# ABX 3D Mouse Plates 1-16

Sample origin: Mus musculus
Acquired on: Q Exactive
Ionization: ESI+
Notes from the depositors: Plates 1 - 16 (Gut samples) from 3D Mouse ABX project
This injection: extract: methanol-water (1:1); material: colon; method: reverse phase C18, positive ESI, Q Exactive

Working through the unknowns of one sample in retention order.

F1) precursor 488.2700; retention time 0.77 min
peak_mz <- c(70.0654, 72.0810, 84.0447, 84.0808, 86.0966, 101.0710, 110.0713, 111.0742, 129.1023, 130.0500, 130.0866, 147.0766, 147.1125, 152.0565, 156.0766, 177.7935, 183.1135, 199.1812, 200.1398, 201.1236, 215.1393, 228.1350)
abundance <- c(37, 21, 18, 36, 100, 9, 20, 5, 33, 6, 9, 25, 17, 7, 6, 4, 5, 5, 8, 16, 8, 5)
Tentative composition C21H38N5O8+. (p = 0.68)

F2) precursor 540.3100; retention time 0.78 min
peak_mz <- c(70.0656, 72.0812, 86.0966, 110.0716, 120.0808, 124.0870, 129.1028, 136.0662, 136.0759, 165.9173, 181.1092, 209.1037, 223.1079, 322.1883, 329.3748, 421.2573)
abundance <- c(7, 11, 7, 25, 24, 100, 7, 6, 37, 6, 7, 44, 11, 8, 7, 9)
Fragments with one fitting formula: 136.0759 C8H10NO+, 129.1028 C6H13N2O+, 124.0870 C6H10N3+, 120.0808 C8H10N+, 110.0716 C5H8N3+, 86.0966 C5H12N+, 72.0812 C4H10N+, 70.0656 C4H8N+. Often a marker: 136.0759 (tyrosine immonium), 120.0808 (phenylalanine immonium), 110.0716 (histidine immonium); isomers are possible.

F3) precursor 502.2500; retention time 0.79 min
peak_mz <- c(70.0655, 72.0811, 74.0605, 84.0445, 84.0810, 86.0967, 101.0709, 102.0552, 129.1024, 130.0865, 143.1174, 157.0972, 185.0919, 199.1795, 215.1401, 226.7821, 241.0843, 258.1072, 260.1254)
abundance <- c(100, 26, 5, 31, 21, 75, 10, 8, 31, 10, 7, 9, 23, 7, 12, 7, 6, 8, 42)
Tentative composition C21H36N5O9+. This scan alone may not settle the call. (p = 0.84)

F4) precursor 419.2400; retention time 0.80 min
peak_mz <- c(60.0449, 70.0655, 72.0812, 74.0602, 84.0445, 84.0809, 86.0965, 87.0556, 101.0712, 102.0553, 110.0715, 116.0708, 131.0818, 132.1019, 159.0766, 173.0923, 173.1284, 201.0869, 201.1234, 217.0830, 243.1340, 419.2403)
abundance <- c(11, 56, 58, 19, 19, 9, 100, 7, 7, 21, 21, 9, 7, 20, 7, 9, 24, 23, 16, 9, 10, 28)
Likely formula C20H30N6O4 ([M+H]+, ion C20H31N6O4+). This scan alone may not settle the call. (p = 0.85).
Structure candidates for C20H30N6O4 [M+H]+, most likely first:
  0.16 Pro-Arg-Phe, NC(N)=NCCCC(NC(=O)C1CCCN1)C(=O)NC(Cc1ccccc1)C(=O)O
  0.84 something else

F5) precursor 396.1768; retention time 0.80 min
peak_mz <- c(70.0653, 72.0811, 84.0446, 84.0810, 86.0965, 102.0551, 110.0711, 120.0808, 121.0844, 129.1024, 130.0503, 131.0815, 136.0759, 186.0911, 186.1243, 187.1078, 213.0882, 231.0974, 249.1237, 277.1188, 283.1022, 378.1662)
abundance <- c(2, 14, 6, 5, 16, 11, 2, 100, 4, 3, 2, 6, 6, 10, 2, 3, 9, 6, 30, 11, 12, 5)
Tentatively Phe-Glu-Thr, CC(O)C(NC(=O)C(CCC(=O)O)NC(=O)C(N)Cc1ccccc1)C(=O)O or a related isomer (C18H25N3O7, [M+H]+). (p = 0.52).
Structure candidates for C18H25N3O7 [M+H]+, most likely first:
  0.40 Phe-Glu-Thr, CC(O)C(NC(=O)C(CCC(=O)O)NC(=O)C(N)Cc1ccccc1)C(=O)O
  0.20 Glu-Phe-Thr, CC(O)C(NC(=O)C(Cc1ccccc1)NC(=O)C(N)CCC(=O)O)C(=O)O
  0.40 something else

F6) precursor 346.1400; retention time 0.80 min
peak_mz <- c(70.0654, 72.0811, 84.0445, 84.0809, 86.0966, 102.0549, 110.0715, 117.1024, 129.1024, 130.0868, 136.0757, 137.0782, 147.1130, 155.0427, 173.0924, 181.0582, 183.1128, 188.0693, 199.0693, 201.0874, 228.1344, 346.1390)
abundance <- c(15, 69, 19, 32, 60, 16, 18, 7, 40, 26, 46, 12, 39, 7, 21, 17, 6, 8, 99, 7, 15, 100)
Fragments with one fitting formula: 173.0924 C7H13N2O3+, 147.1130 C6H15N2O2+, 136.0757 C8H10NO+, 130.0868 C6H12NO2+, 129.1024 C6H13N2O+, 86.0966 C5H12N+, 84.0809 C5H10N+, 72.0811 C4H10N+. Often a marker: 136.0757 (tyrosine immonium), 86.0966 (leucine or isoleucine immonium), 84.0809 (lysine or pipecolate immonium); isomers are possible.

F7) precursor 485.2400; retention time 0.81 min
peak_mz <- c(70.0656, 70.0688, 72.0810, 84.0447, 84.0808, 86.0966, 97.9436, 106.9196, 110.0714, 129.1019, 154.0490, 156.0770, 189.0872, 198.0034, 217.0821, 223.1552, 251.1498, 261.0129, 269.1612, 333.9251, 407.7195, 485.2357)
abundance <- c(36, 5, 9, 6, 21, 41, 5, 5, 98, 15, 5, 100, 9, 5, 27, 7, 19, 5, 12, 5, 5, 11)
Fragments with one fitting formula: 156.0770 C6H10N3O2+, 110.0714 C5H8N3+, 86.0966 C5H12N+, 84.0808 C5H10N+, 84.0447 C4H6NO+, 72.0810 C4H10N+, 70.0656 C4H8N+. Often a marker: 110.0714 (histidine immonium), 86.0966 (leucine or isoleucine immonium), 84.0808 (lysine or pipecolate immonium); isomers are possible.

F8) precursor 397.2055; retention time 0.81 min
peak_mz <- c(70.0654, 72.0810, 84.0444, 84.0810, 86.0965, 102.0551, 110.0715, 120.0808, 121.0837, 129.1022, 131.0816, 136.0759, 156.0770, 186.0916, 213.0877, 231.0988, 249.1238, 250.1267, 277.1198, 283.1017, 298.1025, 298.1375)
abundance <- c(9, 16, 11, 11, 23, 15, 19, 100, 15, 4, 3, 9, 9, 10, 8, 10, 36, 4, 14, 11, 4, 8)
Tentative composition C16H30N4NaO6+. (p = 0.71)

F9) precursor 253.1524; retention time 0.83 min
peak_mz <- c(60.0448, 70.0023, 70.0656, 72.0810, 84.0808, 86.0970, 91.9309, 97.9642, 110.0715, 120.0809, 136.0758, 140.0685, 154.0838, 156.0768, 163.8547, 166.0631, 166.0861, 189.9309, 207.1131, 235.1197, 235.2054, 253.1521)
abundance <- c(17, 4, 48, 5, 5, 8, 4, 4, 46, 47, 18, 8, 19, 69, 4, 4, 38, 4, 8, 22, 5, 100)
Likely formula C11H22N2O3 ([M+Na]+, ion C11H22N2NaO3+). Likely class: Carboxylic acids and derivatives. (p = 0.77)

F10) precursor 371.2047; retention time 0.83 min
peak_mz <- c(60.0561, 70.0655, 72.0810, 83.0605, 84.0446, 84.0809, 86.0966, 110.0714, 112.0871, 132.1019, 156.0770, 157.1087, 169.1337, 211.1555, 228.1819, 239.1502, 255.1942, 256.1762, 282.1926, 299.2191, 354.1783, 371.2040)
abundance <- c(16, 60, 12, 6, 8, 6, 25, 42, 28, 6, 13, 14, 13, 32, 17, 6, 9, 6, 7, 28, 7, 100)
Neutral losses: NH3 to 354.1783. Tentative composition C15H27N6O5+. (p = 0.74)

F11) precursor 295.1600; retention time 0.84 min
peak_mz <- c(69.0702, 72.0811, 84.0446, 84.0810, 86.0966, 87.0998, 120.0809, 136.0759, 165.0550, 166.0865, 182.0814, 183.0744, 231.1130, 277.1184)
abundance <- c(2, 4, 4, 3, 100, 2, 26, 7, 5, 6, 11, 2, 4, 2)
Fragments with one fitting formula: 136.0759 C8H10NO+, 120.0809 C8H10N+, 86.0966 C5H12N+. Often a marker: 120.0809 (phenylalanine immonium), 86.0966 (leucine or isoleucine immonium); isomers are possible.

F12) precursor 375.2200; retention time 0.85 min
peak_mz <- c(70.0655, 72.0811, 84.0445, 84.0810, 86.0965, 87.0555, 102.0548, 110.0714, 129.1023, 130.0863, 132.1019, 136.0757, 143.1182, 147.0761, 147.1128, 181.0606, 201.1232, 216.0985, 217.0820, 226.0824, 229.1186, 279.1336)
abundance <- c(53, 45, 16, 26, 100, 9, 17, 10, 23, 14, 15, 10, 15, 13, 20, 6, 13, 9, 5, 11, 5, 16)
Fragments with one fitting formula: 147.1128 C6H15N2O2+, 129.1023 C6H13N2O+, 102.0548 C4H8NO2+, 86.0965 C5H12N+, 84.0810 C5H10N+, 84.0445 C4H6NO+, 72.0811 C4H10N+, 70.0655 C4H8N+. Often a marker: 86.0965 (leucine or isoleucine immonium), 84.0810 (lysine or pipecolate immonium), 84.0445 (glutamate or glutamine fragment); isomers are possible.

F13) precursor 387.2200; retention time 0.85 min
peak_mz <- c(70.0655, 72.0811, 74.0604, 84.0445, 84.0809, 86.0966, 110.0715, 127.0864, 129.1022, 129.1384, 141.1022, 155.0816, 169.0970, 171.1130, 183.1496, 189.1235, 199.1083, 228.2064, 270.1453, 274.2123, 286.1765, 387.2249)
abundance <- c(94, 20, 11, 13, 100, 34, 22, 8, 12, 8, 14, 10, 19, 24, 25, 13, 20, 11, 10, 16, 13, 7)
Fragments with one fitting formula: 171.1130 C8H15N2O2+, 141.1022 C7H13N2O+, 110.0715 C5H8N3+, 86.0966 C5H12N+, 84.0809 C5H10N+, 84.0445 C4H6NO+, 72.0811 C4H10N+, 70.0655 C4H8N+. Often a marker: 110.0715 (histidine immonium), 86.0966 (leucine or isoleucine immonium), 84.0809 (lysine or pipecolate immonium); isomers are possible.

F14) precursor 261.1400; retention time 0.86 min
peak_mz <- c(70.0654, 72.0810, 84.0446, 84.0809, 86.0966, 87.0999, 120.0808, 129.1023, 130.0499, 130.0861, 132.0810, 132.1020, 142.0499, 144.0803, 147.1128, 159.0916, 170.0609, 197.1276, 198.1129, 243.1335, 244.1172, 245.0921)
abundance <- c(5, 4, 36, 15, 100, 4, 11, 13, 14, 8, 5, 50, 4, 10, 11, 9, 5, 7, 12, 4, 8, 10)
Fragments with one fitting formula: 159.0916 C10H11N2+, 144.0803 C10H10N+, 132.1020 C6H14NO2+, 120.0808 C8H10N+, 86.0966 C5H12N+, 84.0809 C5H10N+, 84.0446 C4H6NO+. Often a marker: 86.0966 (leucine or isoleucine immonium), 84.0446 (glutamate or glutamine fragment); isomers are possible.

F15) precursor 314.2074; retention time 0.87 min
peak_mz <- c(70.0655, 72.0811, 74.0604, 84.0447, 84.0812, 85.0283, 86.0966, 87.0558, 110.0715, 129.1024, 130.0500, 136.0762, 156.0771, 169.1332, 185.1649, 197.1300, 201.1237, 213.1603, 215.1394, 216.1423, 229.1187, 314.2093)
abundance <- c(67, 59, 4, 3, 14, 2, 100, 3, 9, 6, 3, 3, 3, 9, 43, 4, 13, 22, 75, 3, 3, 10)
Neutral losses: C5H7NO3 to 185.1649. Likely formula C15H27N3O4 ([M+H]+, ion C15H28N3O4+). (p = 0.78)

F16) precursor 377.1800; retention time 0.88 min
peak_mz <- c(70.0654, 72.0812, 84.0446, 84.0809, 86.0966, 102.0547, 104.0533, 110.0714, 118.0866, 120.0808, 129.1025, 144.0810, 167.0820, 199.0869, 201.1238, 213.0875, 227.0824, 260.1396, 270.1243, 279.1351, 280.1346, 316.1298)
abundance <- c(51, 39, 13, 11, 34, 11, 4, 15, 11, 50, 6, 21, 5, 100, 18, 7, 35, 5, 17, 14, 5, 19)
Fragments with one fitting formula: 144.0810 C10H10N+, 120.0808 C8H10N+, 118.0866 C5H12NO2+, 110.0714 C5H8N3+, 86.0966 C5H12N+, 84.0446 C4H6NO+, 72.0812 C4H10N+, 70.0654 C4H8N+. Often a marker: 120.0808 (phenylalanine immonium), 86.0966 (leucine or isoleucine immonium), 70.0654 (proline immonium); isomers are possible.

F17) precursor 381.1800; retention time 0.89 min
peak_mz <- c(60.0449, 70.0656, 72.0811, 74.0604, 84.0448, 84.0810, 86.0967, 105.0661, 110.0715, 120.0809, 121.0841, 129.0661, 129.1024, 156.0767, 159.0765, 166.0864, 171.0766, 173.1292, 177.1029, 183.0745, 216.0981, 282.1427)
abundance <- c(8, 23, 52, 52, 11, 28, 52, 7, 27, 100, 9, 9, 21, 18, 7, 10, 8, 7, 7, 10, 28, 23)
Tentative composition C14H29N4O6S+. Another ion of the same compound would help confirm this. (p = 0.85)

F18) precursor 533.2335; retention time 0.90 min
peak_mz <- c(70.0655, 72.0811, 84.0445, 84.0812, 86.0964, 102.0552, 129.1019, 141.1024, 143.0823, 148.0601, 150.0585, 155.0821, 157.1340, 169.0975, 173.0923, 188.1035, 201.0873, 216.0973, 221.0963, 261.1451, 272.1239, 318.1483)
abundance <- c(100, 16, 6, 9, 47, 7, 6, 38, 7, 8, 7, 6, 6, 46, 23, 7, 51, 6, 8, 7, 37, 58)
Fragments with one fitting formula: 173.0923 C7H13N2O3+, 169.0975 C8H13N2O2+, 141.1024 C7H13N2O+, 102.0552 C4H8NO2+, 86.0964 C5H12N+, 84.0812 C5H10N+, 72.0811 C4H10N+, 70.0655 C4H8N+. Often a marker: 86.0964 (leucine or isoleucine immonium), 70.0655 (proline immonium); isomers are possible.

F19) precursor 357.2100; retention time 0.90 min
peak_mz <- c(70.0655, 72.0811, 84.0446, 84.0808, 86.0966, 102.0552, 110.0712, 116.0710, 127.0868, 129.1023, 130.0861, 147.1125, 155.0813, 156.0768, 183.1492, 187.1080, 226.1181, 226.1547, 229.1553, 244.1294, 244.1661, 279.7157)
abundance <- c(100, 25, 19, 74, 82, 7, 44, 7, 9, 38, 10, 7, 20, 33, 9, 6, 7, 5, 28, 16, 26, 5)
Fragments with one fitting formula: 156.0768 C6H10N3O2+, 129.1023 C6H13N2O+, 110.0712 C5H8N3+, 86.0966 C5H12N+, 84.0808 C5H10N+, 84.0446 C4H6NO+, 72.0811 C4H10N+, 70.0655 C4H8N+. Often a marker: 110.0712 (histidine immonium), 86.0966 (leucine or isoleucine immonium), 84.0808 (lysine or pipecolate immonium); isomers are possible.

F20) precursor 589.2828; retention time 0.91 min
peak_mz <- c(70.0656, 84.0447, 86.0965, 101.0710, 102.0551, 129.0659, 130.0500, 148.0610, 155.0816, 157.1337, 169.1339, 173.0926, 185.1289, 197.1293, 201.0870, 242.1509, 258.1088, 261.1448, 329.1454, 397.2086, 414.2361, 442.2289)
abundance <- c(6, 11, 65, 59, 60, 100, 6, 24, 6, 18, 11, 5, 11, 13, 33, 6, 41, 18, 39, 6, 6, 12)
Likely formula C24H40N6O11 ([M+H]+, ion C24H41N6O11+). Likely class: Carboxylic acids and derivatives. (p = 0.90)

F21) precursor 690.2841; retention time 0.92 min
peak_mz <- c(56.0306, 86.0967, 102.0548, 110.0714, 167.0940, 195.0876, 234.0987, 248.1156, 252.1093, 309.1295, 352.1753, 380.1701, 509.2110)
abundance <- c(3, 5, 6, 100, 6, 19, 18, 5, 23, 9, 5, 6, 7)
Tentative composition C29H40N9O11+. (p = 0.54)

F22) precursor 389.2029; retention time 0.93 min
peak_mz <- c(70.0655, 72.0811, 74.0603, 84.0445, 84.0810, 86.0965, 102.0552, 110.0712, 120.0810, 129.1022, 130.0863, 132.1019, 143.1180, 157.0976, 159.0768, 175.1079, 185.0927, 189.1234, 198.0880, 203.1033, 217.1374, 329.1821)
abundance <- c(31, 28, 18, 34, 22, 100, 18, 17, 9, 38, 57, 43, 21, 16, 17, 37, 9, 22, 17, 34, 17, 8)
Likely formula C16H28N4O7 ([M+H]+, ion C16H29N4O7+). This scan alone may not settle the call. (p = 0.90)
